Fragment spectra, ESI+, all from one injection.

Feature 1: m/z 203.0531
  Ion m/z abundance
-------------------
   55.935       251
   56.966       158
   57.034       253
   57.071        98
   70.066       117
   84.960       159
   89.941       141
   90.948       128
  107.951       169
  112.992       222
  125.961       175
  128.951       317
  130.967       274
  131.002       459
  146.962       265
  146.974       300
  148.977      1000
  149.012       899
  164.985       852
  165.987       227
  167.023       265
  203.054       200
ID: No annotation. RT = 0.3 min

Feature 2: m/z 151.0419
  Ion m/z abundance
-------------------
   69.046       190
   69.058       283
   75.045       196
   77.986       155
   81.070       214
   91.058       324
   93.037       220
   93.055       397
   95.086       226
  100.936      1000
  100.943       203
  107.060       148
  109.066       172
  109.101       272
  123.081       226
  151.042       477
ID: Fragments with one fitting formula: 93.055 C3H9O3+, 75.045 C3H7O2+. RT = 0.2 min

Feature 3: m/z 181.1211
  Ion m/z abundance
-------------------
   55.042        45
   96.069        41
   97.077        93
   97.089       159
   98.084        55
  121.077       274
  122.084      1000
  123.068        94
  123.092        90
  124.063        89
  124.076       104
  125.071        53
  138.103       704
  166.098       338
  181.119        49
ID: Fragments with one fitting formula: 166.098 C8H12N3O+, 138.103 C7H12N3+, 121.077 C7H9N2+. RT = 0.1 min

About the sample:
MS platform: Q Exactive HF
Run type: pooled QC
Dataset: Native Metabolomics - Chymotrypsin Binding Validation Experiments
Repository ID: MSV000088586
